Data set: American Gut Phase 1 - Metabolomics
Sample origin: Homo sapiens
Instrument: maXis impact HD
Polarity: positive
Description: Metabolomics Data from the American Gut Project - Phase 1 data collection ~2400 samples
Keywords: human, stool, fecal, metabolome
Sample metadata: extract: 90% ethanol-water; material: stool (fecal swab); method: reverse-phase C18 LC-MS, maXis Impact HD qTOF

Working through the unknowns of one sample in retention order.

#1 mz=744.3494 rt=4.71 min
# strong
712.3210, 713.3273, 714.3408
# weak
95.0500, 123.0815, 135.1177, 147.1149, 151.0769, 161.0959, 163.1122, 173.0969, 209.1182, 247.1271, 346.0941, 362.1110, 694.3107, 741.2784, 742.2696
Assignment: Tentatively COC1C=COC2(C)Oc3c(C)c(O)c4c(O)c(c5c(nc6cc(C)ccn65)c4c3C2=O)NC(=O)C(C)=CC=CC(C)C(O)C(C)C(O)C(C)C(O)C1C (C41H49N3O10, [M+H]+). Confidence 0.67.
Annotated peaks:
m/z 95.0500 C6H7O+
m/z 161.0959 C11H13O+
m/z 163.1122 C11H15O+
m/z 209.1182 C12H17O3+
m/z 694.3107 C40H44N3O8+
m/z 712.3210 C40H46N3O9+
m/z 713.3273 C40H47N3O9+•
m/z 714.3408 C40H48N3O9+
Chance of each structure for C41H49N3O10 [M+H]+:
67% COC1C=COC2(C)Oc3c(C)c(O)c4c(O)c(c5c(nc6cc(C)ccn65)c4c3C2=O)NC(=O)C(C)=CC=CC(C)C(O)C(C)C(O)C(C)C(O)C1C
33% other

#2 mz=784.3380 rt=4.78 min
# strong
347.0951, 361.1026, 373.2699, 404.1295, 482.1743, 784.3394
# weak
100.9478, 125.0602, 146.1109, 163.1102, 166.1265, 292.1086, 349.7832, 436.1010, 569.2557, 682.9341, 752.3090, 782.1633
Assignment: Mass differences fit CH4O to 752.3090. Low-mass fragments fit 125.0602 C7H9O2+.

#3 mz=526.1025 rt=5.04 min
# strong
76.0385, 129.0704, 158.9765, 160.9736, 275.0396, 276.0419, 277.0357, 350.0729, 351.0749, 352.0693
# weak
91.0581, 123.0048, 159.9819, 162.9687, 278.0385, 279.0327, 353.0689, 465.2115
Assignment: [M+H]+ of C24H25Cl2NO8; a weak lead is Sertraline carbamoyl glucuronide, CN(C(=O)OC1OC(C(=O)O)C(O)C(O)C1O)C1CCC(c2ccc(Cl)c(Cl)c2)c2ccccc21 or something close to it. Likely class: Organooxygen compounds. Confidence 0.59.
Annotated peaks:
m/z 76.0385 C2H6NO2+
m/z 129.0704 C10H9+
m/z 158.9765 C7H5Cl2+
m/z 275.0396 C16H13Cl2+
m/z 277.0357 C13H9O7+
m/z 279.0327 C15H13Cl2O+
m/z 350.0729 C18H18Cl2NO2+
m/z 353.0689 C18H19Cl2O3+
Chance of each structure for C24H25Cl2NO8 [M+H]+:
59% Sertraline carbamoyl glucuronide, CN(C(=O)OC1OC(C(=O)O)C(O)C(O)C1O)C1CCC(c2ccc(Cl)c(Cl)c2)c2ccccc21
41% other

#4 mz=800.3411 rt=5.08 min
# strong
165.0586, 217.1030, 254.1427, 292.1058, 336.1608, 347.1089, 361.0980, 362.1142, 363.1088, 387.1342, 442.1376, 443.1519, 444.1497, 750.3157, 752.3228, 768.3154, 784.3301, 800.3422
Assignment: Mass differences fit CH4O to 768.3154.

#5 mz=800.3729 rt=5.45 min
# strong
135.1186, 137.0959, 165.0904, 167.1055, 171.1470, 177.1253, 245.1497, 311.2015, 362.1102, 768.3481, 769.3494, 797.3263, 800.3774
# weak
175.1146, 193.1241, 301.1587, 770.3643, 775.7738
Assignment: Ion C44H54N3O11+, likely [M+H]+ of C44H53N3O11; structure open. Likely class: Macrolactams. A better scan would help confirm this. Confidence 0.90.
Annotated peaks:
m/z 137.0959 C9H13O+
m/z 165.0904 C10H13O2+
m/z 167.1055 C8H13N3O+•
m/z 177.1253 C10H15N3+•
m/z 245.1497 C11H21N2O4+
m/z 301.1587 C22H21O+
m/z 311.2015 C21H27O2+
m/z 362.1102 C14H20NO10+
m/z 768.3481 C43H50N3O10+
m/z 770.3643 C43H52N3O10+
m/z 800.3774 precursor

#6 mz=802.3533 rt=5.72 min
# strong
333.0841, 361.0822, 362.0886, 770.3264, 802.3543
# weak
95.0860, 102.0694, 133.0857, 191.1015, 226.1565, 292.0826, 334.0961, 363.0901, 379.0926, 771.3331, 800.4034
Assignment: Ion formula probably C43H52N3O12+. Confidence 0.58.
Annotated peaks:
m/z 361.0822 C20H13N2O5+
m/z 362.0886 C17H16NO8+
m/z 379.0926 C20H15N2O6+
m/z 770.3264 C42H48N3O11+
m/z 802.3543 precursor

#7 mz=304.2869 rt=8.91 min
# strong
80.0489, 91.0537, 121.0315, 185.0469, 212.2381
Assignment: Candidate ion formulas, none certain: C17H38NO3+ (67% of fragment height). Low-mass fragments fit 91.0537 C7H7+, 80.0489 C5H6N+. Commonly read as 91.0537 (benzyl or tropylium), though other structures fit.
